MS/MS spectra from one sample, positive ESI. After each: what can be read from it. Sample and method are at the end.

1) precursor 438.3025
96.087=10
98.983=12 H4O4P+
139.033=12
155.012=12
162.089=9
163.132=10 C8H19O3+
164.916=9
166.081=10
183.110=10
201.082=12
205.093=9
207.101=11 C12H15O3+
208.128=11
219.135=10
225.151=22 C13H21O3+
230.912=10
240.104=10
243.145=12
258.047=9
266.285=100 C18H36N+
267.109=11
267.286=18
267.920=9
275.019=10
275.155=12
279.164=9
284.296=22 C18H38NO+
285.293=10
302.210=10 C19H28NO2+
326.214=9
329.251=10
362.007=11
371.996=11
380.245=12
401.148=10
405.321=10
Which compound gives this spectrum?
Tentative composition C21H45NO6P+. A better scan would help confirm this. Retention time: 6.7 min.

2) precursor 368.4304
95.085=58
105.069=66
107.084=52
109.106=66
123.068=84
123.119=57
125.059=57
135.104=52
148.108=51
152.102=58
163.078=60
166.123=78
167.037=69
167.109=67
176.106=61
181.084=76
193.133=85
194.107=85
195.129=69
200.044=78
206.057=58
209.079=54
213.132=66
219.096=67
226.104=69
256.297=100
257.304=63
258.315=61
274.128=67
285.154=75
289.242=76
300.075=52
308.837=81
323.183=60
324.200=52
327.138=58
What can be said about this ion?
Tentative composition C25H54N+. A better scan would help confirm this. Much of the strong signal is not assigned to this ion. Retention time: 7.6 min.

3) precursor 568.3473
54.911=10
98.985=10 H4O4P+
102.092=12 C5H12NO+
104.107=67 C5H14NO+
119.087=11 C9H11+
124.088=9
125.005=9
137.888=9
147.124=9
159.120=9
171.123=13
176.992=12
180.069=9
184.075=100
184.113=12 C13H14N+
185.072=10
197.111=11
199.030=10
209.129=12 C9H22O3P+
258.107=10 C8H21NO6P+
264.100=10
278.998=9
283.243=11 C21H31+
285.993=10
291.166=9
293.231=13
370.218=10 C19H33NO4P+
387.283=21
442.730=11
492.814=9
507.275=11
509.254=14
538.306=10
550.328=12 C30H49NO6P+
565.380=16
568.347=21
Identity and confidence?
Tentative composition C30H51NO7P+. A better scan would help confirm this. Retention time: 6.5 min.

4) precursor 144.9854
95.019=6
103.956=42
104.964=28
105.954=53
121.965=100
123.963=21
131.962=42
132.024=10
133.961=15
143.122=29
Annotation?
Likely inorganic or metal-containing ion. Retention time: 10.2 min.

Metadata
Listed for the study as a whole: Acropora, Porites
Mass spectrometer: maXis
Method: maXis qTOF positive mode
Extract: 70% methanol
Setting: Flint island
Transect sample: B
Material: coral or algae tissue disc
Dataset: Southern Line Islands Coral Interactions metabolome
